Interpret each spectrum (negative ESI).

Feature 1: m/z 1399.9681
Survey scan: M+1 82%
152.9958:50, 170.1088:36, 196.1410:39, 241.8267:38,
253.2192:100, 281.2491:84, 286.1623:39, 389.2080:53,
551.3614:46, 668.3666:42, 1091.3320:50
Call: Best ion formula, uncertain: C77H141O17P2-. A better scan would help confirm this. Retention 18.6 min. Collision energy 25.

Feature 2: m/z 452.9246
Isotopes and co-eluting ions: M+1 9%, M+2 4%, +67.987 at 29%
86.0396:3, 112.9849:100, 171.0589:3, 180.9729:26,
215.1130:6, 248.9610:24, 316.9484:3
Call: Likely inorganic or metal-containing ion. Estimated probability 0.80. Retention 18.7 min. Collision energy 25.

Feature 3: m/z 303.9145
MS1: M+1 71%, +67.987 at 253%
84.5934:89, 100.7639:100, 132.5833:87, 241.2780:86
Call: Likely inorganic or metal-containing ion. A better scan would help confirm this. Estimated probability 0.78. Retention 18.7 min. Collision energy 25.

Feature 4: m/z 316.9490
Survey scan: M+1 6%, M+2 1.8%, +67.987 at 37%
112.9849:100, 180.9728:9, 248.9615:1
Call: Likely salt cluster ion: C5HO6F6Na2-. Estimated probability 0.95. Retention 18.7 min. Collision energy 25.

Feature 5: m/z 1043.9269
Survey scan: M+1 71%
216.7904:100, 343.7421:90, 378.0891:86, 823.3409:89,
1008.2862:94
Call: Best ion formula, uncertain: C66H123O8-. A better scan would help confirm this. Some main peaks are unassigned, so the spectrum may be mixed. Retention 18.7 min. Collision energy 25.

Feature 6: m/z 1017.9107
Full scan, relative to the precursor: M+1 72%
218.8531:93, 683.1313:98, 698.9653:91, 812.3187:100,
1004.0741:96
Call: Best ion formula, uncertain: C64H121O8-. Some main peaks are unassigned, so the spectrum may be mixed. Retention 18.7 min. Collision energy 25.

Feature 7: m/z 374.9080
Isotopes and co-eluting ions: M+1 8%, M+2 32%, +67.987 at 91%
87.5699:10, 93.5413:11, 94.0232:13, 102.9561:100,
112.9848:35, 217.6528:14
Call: Likely salt cluster ion: C5H5O10ClNa5-. Estimated probability 0.86. Retention 18.7 min. Collision energy 25.

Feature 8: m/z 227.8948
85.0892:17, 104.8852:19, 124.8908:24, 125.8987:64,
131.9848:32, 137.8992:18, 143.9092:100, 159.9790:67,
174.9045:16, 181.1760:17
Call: Likely inorganic or metal-containing ion. Estimated probability 0.80. Retention 18.7 min. Collision energy 25.

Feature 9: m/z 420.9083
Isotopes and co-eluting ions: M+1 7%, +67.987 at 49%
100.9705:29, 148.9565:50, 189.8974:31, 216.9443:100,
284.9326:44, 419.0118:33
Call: Likely inorganic or metal-containing ion. Estimated probability 0.80. Retention 18.7 min. Collision energy 25.

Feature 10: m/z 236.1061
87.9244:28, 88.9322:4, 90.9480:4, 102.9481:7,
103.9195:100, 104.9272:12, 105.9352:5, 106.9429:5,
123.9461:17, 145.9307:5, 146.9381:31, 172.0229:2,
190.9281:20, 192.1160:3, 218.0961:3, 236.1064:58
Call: Likely inorganic or metal-containing ion. Estimated probability 0.80. The spectrum may be mixed. Retention 18.7 min. Collision energy 25.

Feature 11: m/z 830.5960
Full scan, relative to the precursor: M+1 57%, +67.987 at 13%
197.9286:9, 281.2496:100 C18H33O2-, 355.0489:9, 385.4603:9,
434.3751:10, 485.1569:9, 623.0689:9, 770.5775:31
Call: Likely formula C44H84NO8P ([M+HCOO]-, ion C45H85NO10P-). A better scan would help confirm this. Estimated probability 0.89. Retention 18.7 min. Collision energy 25.

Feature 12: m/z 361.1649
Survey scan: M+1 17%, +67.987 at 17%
89.0237:34, 112.9854:24 C2H2NaO4-, 157.0114:76 C4H6NaO5-, 175.8060:12,
214.8962:27, 221.1556:45 C14H21O2- (loss of C4H5NaO4), 236.1061:100 C13H16O4-•, 293.1771:76 C17H25O4- (loss of CHNaO2),
320.9266:11, 357.7003:12
Call: Likely formula C17H26O4 ([M-H+HCOONa]-, ion C18H26NaO6-). This ion alone may not settle the call. Estimated probability 0.89. Retention 18.7 min. Collision energy 25.

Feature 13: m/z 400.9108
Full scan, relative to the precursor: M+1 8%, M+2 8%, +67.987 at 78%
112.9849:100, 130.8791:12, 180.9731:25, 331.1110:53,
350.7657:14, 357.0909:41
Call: Likely inorganic or metal-containing ion. Estimated probability 0.80. Retention 18.7 min. Collision energy 25.

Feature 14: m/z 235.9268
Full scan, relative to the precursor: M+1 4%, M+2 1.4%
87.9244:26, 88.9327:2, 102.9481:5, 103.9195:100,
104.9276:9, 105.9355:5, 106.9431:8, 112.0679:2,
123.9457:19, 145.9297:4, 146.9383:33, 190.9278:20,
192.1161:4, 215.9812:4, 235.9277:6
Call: Likely inorganic or metal-containing ion. Estimated probability 0.80. Retention 18.7 min. Collision energy 25.

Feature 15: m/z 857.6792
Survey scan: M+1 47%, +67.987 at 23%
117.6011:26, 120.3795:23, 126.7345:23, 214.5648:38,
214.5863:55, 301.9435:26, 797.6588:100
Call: Composition C48H94N2O8P-; not identified further. A better scan would help confirm this. Some main peaks are unassigned, so the spectrum may be mixed. Retention 18.8 min. Collision energy 25.

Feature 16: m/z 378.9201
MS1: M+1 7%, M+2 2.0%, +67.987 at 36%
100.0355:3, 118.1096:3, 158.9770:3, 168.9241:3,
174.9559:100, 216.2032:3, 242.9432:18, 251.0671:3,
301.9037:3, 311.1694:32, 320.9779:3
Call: Likely inorganic or metal-containing ion. A better scan would help confirm this. Estimated probability 0.78. Retention 18.8 min. Collision energy 25.

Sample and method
Organism: Homo sapiens
Instrument: ABI Sciex 6600 TripleTOF
Genotype: circLARP2 knockout
Material: Cultured cells
Strain: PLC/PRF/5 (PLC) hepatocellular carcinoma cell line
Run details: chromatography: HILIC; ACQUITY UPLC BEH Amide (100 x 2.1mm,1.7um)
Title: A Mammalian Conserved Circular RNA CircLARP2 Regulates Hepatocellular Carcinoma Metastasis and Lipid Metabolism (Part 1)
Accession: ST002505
